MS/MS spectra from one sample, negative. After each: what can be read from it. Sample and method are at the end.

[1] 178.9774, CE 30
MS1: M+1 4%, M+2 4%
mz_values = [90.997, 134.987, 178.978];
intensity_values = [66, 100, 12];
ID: Likely inorganic or metal-containing ion. This scan alone may not settle the call. (p = 0.78). Retention 0.6 min.

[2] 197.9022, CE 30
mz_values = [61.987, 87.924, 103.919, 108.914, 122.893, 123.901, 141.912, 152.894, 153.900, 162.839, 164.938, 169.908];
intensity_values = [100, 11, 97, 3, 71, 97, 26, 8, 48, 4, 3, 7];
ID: Likely inorganic or metal-containing ion. (p = 0.80) The spectrum may be mixed. Retention 0.6 min.

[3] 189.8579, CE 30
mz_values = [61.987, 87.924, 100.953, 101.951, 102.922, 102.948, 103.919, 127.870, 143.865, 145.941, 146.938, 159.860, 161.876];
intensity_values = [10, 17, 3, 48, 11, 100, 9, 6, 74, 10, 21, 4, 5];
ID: Likely inorganic or metal-containing ion. (p = 0.80) The spectrum may be mixed. Retention 0.6 min.

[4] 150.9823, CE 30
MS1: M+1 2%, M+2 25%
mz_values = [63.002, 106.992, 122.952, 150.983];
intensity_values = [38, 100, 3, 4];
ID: Best ion formula, uncertain: C2H3N2O4S-. (p = 0.64). Retention 0.6 min.

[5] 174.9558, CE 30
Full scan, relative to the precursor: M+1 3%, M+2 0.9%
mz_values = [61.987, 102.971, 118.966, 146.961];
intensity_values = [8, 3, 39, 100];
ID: Likely inorganic or metal-containing ion. (p = 0.80). Retention 0.6 min.

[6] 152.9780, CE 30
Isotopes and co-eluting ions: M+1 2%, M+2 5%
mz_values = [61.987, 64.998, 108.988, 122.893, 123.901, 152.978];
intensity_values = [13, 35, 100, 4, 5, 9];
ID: Likely inorganic or metal-containing ion. (p = 0.80). Retention 0.6 min.

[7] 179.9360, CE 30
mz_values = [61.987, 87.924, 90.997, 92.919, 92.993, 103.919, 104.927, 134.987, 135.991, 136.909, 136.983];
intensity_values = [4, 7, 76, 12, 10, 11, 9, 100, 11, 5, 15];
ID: Likely inorganic or metal-containing ion. (p = 0.80) The spectrum may be mixed. Retention 0.6 min.

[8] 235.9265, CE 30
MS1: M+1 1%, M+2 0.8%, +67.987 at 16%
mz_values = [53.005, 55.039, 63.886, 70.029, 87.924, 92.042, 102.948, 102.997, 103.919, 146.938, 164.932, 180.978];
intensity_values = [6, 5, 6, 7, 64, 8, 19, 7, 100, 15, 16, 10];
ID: Likely inorganic or metal-containing ion. (p = 0.80). Retention 0.6 min.

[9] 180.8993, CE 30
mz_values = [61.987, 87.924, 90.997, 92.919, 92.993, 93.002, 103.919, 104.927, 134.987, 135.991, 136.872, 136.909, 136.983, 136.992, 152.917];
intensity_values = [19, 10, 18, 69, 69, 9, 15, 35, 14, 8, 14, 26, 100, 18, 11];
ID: Likely inorganic or metal-containing ion. (p = 0.80) The spectrum may be mixed. Retention 0.6 min.

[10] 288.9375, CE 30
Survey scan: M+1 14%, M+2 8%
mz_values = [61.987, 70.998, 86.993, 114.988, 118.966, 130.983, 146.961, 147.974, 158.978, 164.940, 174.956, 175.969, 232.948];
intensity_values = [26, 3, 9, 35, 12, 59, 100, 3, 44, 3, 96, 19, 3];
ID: Likely inorganic or metal-containing ion. (p = 0.80). Retention 0.6 min.

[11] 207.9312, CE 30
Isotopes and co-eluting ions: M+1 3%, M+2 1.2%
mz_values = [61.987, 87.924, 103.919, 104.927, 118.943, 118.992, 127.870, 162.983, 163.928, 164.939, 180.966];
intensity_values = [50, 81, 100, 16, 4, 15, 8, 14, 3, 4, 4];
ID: Likely inorganic or metal-containing ion. (p = 0.80). Retention 0.6 min.

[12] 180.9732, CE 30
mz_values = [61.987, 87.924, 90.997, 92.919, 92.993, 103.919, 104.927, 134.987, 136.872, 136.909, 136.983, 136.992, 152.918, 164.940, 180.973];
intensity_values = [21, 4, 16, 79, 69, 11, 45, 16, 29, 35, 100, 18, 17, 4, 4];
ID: Likely inorganic or metal-containing ion. (p = 0.80) The spectrum may be mixed. Retention 0.6 min.

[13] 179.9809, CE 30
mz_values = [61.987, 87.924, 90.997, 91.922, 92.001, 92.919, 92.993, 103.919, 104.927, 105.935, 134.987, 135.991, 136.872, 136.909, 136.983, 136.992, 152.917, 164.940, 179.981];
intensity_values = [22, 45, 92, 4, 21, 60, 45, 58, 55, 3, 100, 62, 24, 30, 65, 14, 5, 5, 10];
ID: Likely inorganic or metal-containing ion. (p = 0.80) The spectrum may be mixed. Retention 0.6 min.

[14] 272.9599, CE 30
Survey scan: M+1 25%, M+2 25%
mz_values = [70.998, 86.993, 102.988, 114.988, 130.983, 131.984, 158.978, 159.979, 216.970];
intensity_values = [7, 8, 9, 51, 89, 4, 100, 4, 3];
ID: Likely inorganic or metal-containing ion. (p = 0.80). Retention 0.6 min.

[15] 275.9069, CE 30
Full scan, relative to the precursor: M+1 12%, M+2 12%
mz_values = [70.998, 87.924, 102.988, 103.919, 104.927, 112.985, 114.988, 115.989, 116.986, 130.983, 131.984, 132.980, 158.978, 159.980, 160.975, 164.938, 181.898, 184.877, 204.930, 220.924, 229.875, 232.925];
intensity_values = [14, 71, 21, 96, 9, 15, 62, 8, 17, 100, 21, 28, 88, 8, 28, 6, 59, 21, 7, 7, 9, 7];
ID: Likely inorganic or metal-containing ion. (p = 0.80). Retention 0.6 min.

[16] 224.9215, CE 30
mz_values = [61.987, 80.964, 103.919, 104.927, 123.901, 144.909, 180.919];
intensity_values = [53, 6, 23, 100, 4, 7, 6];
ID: Likely inorganic or metal-containing ion. (p = 0.80) The spectrum may be mixed. Retention 0.6 min.

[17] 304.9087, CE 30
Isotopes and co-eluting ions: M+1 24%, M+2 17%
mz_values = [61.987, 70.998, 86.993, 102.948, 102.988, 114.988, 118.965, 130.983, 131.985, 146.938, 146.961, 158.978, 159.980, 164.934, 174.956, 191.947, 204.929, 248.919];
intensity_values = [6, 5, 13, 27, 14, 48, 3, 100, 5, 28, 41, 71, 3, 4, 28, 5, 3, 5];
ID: Likely inorganic or metal-containing ion. (p = 0.80). Retention 0.6 min.

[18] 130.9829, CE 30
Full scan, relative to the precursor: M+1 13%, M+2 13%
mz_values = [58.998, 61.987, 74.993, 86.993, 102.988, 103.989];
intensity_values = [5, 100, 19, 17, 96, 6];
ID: Likely inorganic or metal-containing ion. (p = 0.80). Retention 0.6 min.

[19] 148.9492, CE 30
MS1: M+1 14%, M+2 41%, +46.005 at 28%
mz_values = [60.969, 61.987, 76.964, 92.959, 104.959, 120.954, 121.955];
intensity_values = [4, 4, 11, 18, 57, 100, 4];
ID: Likely inorganic or metal-containing ion. (p = 0.80). Retention 0.6 min.

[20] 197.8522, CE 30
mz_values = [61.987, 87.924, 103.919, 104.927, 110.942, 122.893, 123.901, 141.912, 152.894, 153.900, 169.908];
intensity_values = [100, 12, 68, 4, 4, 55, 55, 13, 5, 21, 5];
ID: Likely inorganic or metal-containing ion. (p = 0.80) The spectrum may be mixed. Retention 0.7 min.

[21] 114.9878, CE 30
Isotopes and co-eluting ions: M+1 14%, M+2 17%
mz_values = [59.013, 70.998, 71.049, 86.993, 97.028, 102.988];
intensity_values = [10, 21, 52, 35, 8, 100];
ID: Mass differences fit CO to 86.993, CO2 to 70.998. No formula scored well. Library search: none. Retention 0.7 min.

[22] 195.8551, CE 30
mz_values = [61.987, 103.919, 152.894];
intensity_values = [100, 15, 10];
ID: Likely inorganic or metal-containing ion. (p = 0.80) The spectrum may be mixed. Retention 0.7 min.

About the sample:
Species: Homo sapiens
MS platform: Thermo Q Exactive Orbitrap
Material: cultured cells
Method: negative mode, reversed phase
Time: 24 h
Strain: T24 bladder cancer cell line
Sample: treatment: Hypoxia plus glucose restriction; sample source: T24 cells
Dataset: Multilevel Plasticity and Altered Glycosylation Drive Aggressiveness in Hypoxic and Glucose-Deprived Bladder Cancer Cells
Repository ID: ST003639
